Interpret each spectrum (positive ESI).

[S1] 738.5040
strong (>30%): 164.0083 [C2H8NNaO4P+] 120.9662
medium (5-30%): 184.0734 67.0545 [C5H7+] 95.0856 [C7H11+] 57.0703 [C4H9+] 91.8912 313.2747 [C19H37O3+] 85.1011 [C6H13+] 531.4794 93.0697 [C7H9+] 83.0856 [C6H11+] 81.0699 [C6H9+] 513.4572 547.1295 520.0696 735.8292 92.0675 198.8917 248.1867 [C12H26NO4+] 331.9207
weak (<5%): 67.8822
Call: Likely formula C39H74NO8P ([M+Na]+, ion C39H74NNaO8P+). Likely class: Glycerophospholipids. RT 6.9 min.

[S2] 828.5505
strong (>30%): 146.9819 [C2H5NaO4P+] 86.0965 [C5H12N+] 91.8909
medium (5-30%): 131.0860 [C10H11+] 71.0859 [C5H11+] 79.0544 [C6H7+] 321.3496 806.4392 93.0701 [C7H9+] 327.2571 95.0855 [C7H11+] 120.0803 [C8H10N+] 413.2124 [C28H29O3+] 267.9592
Call: Probably PC 38:6, C46H80NO8P, as [M+Na]+. A better scan would help confirm this. RT 8.3 min.

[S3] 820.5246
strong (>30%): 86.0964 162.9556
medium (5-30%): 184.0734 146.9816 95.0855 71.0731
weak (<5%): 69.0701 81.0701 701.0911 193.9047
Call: Small ions: 95.0855 C7H11+, 86.0964 C5H12N+. No confident formula. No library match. RT 8.3 min.

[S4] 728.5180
strong (>30%): 146.9819 [C2H5NaO4P+] 86.0965 [C5H12N+]
medium (5-30%): 91.8900 95.0855 [C7H11+] 57.0703 [C4H9+] 545.4522 83.0855 [C6H11+] 71.0857 [C5H11+] 184.0733 367.9520 495.1913 441.1648 240.1170 198.1835 81.0700 [C6H9+] 120.1038 63.9148 445.1725 225.2312 110.1248 90.9765
weak (<5%): 51.9812
Call: Ion formula probably C38H76NNaO8P+. RT 8.3 min.

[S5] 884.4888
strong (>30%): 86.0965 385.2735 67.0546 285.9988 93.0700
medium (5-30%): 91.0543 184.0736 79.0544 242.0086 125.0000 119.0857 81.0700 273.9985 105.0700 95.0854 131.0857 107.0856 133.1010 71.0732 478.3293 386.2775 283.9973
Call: Small ions: 133.1010 C10H13+, 131.0857 C10H11+, 119.0857 C9H11+, 107.0856 C8H11+, 105.0700 C8H9+, 95.0854 C7H11+, 93.0700 C7H9+, 91.0543 C7H7+, 86.0965 C5H12N+, 81.0700 C6H9+, 79.0544 C6H7+, 67.0546 C5H7+. No confident formula. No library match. RT 8.3 min.

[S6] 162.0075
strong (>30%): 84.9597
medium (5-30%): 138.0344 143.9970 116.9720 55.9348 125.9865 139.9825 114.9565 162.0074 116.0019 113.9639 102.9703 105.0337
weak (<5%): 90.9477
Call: Reads as metal adduct ion. RT 9.6 min.

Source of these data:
Acquired on: Q Exactive
Run type: blank
Data set: Mice GI lumen contents
Accession: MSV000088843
